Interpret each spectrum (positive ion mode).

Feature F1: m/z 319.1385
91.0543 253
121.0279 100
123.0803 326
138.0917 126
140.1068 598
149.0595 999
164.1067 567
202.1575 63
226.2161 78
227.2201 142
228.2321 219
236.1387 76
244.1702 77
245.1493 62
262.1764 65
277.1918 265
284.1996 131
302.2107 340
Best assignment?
Best ion formula, uncertain: C14H23O8+. A better scan would help confirm this. RT = 7.0 min

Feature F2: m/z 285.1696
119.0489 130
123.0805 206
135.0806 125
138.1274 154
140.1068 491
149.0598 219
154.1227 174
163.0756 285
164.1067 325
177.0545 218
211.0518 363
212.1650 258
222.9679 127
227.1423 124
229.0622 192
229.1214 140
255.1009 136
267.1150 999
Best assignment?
By mass alone: 154.1227 C9H16NO+, 140.1068 C8H14NO+, 138.1274 C9H16N+, 135.0806 C9H11O+, 123.0805 C8H11O+. RT = 7.1 min

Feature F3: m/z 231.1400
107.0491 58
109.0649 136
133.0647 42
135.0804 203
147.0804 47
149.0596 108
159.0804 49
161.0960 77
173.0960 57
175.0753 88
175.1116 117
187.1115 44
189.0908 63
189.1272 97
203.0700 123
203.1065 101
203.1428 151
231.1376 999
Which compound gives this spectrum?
C15H19O2+; most likely C15H18O2 as [M+H]+. No structure assigned. RT = 7.1 min.
Peak formulas, by exact mass: m/z 107.0491 C7H7O+; m/z 109.0649 C7H9O+; m/z 133.0647 C9H9O+ (C6H10O lost); m/z 135.0804 C9H11O+ (C6H8O lost); m/z 147.0804 C10H11O+ (C5H8O lost); m/z 149.0596 C9H9O2+ (C6H10 lost); m/z 159.0804 C11H11O+ (C4H8O lost); m/z 161.0960 C11H13O+ (C4H6O lost); m/z 173.0960 C12H13O+ (C3H6O lost); m/z 175.0753 C11H11O2+ (C4H8 lost); m/z 175.1116 C12H15O+ (C3H4O lost); m/z 187.1115 C13H15O+ (C2H4O lost); m/z 189.0908 C12H13O2+ (C3H6 lost); m/z 189.1272 C13H17O+ (C2H2O lost); m/z 203.1065 C13H15O2+ (C2H4 lost); m/z 203.1428 C14H19O+ (CO lost); m/z 231.1376 C15H19O2+ (precursor)

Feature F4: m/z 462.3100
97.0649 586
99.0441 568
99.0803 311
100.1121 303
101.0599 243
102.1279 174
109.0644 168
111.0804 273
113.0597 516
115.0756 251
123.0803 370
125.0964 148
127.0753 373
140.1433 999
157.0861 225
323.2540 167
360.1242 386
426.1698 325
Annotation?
By mass alone: 157.0861 C8H13O3+, 140.1433 C9H18N+, 127.0753 C7H11O2+, 125.0964 C8H13O+, 123.0803 C8H11O+, 115.0756 C6H11O2+, 113.0597 C6H9O2+, 111.0804 C7H11O+, 102.1279 C6H16N+, 101.0599 C5H9O2+, 100.1121 C6H14N+, 99.0803 C6H11O+, 99.0441 C5H7O2+, 97.0649 C6H9O+. Candidate ion formulas, none certain: C29H40N3O2+ (81% of fragment height). RT = 7.1 min

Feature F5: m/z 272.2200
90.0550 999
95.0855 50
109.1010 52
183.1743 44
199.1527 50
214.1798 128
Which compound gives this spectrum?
[M+H]+ of C15H29NO3; probably 2-(dodecanoylamino)propanoic acid, CCCCCCCCCCCC(=O)NC(C)C(=O)O or a near isomer. RT = 7.2 min.
Chance of each structure for C15H29NO3 [M+H]+: 2-(dodecanoylamino)propanoic acid, CCCCCCCCCCCC(=O)NC(C)C(=O)O (0.30); N-Dodecanoyl-N-methylglycine, CCCCCCCCCCCC(=O)N(C)CC(=O)O (0.17); other (0.53)
Peak formulas, by exact mass: m/z 90.0550 C3H8NO2+; m/z 95.0855 C7H11+; m/z 109.1010 C8H13+; m/z 183.1743 C12H23O+ (C3H7NO2 lost); m/z 214.1798 C12H24NO2+ (C3H6O lost)

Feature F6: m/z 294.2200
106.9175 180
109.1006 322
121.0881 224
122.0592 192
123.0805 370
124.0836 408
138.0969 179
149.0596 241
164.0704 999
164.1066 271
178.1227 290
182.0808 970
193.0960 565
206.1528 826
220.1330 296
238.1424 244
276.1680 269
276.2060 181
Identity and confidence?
By mass alone: 109.1006 C8H13+. RT = 7.2 min

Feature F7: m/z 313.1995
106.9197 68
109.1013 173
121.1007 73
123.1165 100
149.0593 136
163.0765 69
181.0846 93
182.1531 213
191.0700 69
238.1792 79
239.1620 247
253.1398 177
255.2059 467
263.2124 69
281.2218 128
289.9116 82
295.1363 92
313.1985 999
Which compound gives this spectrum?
Best ion formula, uncertain: C17H29O5+. A better scan would help confirm this. RT = 7.2 min

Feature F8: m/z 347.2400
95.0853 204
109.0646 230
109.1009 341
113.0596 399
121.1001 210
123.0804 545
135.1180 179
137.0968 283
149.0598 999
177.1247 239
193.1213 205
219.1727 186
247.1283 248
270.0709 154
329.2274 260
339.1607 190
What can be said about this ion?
By mass alone: 137.0968 C9H13O+, 123.0804 C8H11O+, 113.0596 C6H9O2+, 109.1009 C8H13+, 95.0853 C7H11+. RT = 7.3 min

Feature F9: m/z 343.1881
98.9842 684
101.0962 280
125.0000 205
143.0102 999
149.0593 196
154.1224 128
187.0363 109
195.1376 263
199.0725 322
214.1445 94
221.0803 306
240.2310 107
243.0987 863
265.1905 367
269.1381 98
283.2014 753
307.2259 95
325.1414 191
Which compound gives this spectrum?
C14H32O7P+; most likely C14H31O7P as [M+H]+. No structure assigned. RT = 7.3 min.
Chance of each structure for C14H31O7P [M+H]+: bis(2-butoxyethyl) 2-hydroxyethyl phosphate, CCCCOCCOP(=O)(OCCO)OCCOCCCC (0.06); 1-butoxyethyl bis(1-ethoxyethyl) phosphate, CCCCOC(C)OP(=O)(OC(C)OCC)OC(C)OCC (0.04); other (0.90)
Peak formulas, by exact mass: m/z 98.9842 H4O4P+; m/z 101.0962 C6H13O+; m/z 125.0000 C2H6O4P+; m/z 143.0102 C2H8O5P+; m/z 149.0593 C9H9O2+; m/z 187.0363 C4H12O6P+; m/z 195.1376 C12H19O2+; m/z 199.0725 C6H16O5P+; m/z 243.0987 C8H20O6P+

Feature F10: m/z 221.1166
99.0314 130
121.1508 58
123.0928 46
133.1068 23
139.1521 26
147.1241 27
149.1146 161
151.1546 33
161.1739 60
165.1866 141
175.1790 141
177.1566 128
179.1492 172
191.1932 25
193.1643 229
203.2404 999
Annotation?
Ion formula C13H17O3+; adduct and structure open. A better scan would help confirm this. Some main peaks are unassigned, so the spectrum may be mixed. RT = 7.3 min

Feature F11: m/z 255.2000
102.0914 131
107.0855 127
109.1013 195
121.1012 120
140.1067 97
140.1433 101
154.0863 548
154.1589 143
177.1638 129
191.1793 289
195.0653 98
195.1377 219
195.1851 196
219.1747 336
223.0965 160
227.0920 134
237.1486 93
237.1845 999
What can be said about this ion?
Not annotated. RT = 7.3 min

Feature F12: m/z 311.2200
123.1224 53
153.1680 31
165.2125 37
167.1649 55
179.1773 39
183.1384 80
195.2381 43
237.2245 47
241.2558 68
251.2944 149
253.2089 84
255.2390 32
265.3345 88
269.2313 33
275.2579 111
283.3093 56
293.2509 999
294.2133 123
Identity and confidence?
Best ion formula, uncertain: C18H31O4+. A better scan would help confirm this. Some main peaks are unassigned, so the spectrum may be mixed. RT = 7.3 min

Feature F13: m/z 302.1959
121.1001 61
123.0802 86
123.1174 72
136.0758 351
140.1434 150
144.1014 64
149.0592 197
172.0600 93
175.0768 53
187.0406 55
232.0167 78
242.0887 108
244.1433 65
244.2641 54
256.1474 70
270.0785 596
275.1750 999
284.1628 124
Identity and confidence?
Mass differences fit C6H10O5 to 140.1434. By mass alone: 140.1434 C9H18N+, 123.1174 C9H15+. RT = 7.4 min

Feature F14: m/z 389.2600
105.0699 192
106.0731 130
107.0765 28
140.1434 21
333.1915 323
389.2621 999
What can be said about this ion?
By mass alone: 140.1434 C9H18N+, 105.0699 C8H9+. RT = 7.4 min

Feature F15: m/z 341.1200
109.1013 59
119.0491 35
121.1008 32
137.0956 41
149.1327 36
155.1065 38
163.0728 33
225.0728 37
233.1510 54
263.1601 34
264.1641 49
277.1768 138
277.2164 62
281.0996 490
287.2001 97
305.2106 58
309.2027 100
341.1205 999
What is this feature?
[M+Na]+ of C14H22O8; probably Acetyltriethyl citrate, CCOC(=O)CC(CC(=O)OCC)(OC(C)=O)C(=O)OCC or a near isomer. RT = 7.4 min.
Chance of each structure for C14H22O8 [M+Na]+: Acetyltriethyl citrate, CCOC(=O)CC(CC(=O)OCC)(OC(C)=O)C(=O)OCC (0.37); other (0.63)
Peak formulas, by exact mass: m/z 109.1013 C8H13+; m/z 119.0491 C8H7O+; m/z 121.1008 C9H13+; m/z 137.0956 C9H13O+; m/z 149.1327 C11H17+; m/z 155.1065 C9H15O2+; m/z 163.0728 C8H12NaO2+; m/z 225.0728 C9H14NaO5+; m/z 281.0996 C12H18NaO6+ (C2H4O2 lost); m/z 341.1205 C14H22NaO8+ (precursor)

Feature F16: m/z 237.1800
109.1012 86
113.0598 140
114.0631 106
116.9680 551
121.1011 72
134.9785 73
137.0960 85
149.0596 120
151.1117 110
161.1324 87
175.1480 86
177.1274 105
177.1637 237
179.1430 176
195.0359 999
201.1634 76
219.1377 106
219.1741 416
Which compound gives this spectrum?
Not annotated. RT = 7.5 min

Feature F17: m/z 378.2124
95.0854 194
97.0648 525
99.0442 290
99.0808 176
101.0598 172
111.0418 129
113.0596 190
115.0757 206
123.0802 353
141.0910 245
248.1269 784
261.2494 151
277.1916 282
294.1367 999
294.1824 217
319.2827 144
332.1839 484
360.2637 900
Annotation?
By mass alone: 141.0910 C8H13O2+, 115.0757 C6H11O2+, 113.0596 C6H9O2+, 101.0598 C5H9O2+, 99.0808 C6H11O+, 99.0442 C5H7O2+, 97.0648 C6H9O+, 95.0854 C7H11+. RT = 7.6 min

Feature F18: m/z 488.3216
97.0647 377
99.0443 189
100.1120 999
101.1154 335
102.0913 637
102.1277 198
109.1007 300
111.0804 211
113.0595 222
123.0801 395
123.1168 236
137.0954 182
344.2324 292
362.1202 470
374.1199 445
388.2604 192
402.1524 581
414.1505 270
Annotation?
By mass alone: 123.1168 C9H15+, 111.0804 C7H11O+, 109.1007 C8H13+, 102.1277 C6H16N+, 102.0913 C5H12NO+, 100.1120 C6H14N+, 99.0443 C5H7O2+, 97.0647 C6H9O+. RT = 7.7 min

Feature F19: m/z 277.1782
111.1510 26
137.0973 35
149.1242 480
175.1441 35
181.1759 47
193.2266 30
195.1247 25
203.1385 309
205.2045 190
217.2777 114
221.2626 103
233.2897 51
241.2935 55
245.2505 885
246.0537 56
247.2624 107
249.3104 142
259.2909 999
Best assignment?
Best ion formula, uncertain: C17H25O3+. Possibly formed in the source. Some main peaks are unassigned, so the spectrum may be mixed. RT = 7.7 min

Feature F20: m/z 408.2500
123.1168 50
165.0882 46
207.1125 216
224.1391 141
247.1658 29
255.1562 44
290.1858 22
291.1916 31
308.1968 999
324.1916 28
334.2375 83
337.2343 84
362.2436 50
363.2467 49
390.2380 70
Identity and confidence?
Candidate ion formulas, none certain: C21H34N3O5+ (82% of fragment height). RT = 7.7 min

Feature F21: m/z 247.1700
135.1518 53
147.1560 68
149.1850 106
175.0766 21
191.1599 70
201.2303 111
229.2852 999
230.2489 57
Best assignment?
Ion formula C16H23O2+; adduct and structure open. A better scan would help confirm this. Some main peaks are unassigned, so the spectrum may be mixed. RT = 7.8 min

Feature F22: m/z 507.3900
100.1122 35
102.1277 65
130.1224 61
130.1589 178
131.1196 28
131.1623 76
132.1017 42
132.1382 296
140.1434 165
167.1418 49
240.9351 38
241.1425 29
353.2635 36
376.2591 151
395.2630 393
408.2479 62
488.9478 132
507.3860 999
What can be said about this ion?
By mass alone: 140.1434 C9H18N+, 132.1382 C7H18NO+, 130.1589 C8H20N+, 102.1277 C6H16N+, 100.1122 C6H14N+. RT = 8.7 min

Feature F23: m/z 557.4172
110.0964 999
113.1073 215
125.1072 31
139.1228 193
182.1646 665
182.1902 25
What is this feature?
By mass alone: 139.1228 C8H15N2+, 113.1073 C6H13N2+, 110.0964 C7H12N+. RT = 8.8 min

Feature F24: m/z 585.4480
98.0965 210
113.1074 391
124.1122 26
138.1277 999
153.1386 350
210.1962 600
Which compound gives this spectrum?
By mass alone: 153.1386 C9H17N2+, 138.1277 C9H16N+, 113.1074 C6H13N2+, 98.0965 C6H12N+. RT = 8.8 min

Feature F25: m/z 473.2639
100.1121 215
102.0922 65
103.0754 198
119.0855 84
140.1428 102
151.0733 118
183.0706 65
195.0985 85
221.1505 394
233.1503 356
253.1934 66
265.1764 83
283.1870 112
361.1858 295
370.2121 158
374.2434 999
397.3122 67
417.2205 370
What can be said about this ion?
By mass alone: 140.1428 C9H18N+, 119.0855 C9H11+, 103.0754 C5H11O2+, 100.1121 C6H14N+. RT = 8.8 min

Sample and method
Organism or sample type: Homo sapiens
Acquired on: LTQ Orbitrap Velos
Study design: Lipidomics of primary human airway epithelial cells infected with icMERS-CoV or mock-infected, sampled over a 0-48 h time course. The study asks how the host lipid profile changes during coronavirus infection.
Preparation in this study: MPLEx chloroform/methanol extraction of cell monolayers; lipid (organic) phase analysed by LC-MS/MS on an LTQ Orbitrap Velos, positive mode, HSS T3 column.
Material: primary human airway epithelial cells
Time: 0 h
Method: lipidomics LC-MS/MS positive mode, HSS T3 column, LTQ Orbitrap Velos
Treatment: icMERS-CoV infection
Dataset: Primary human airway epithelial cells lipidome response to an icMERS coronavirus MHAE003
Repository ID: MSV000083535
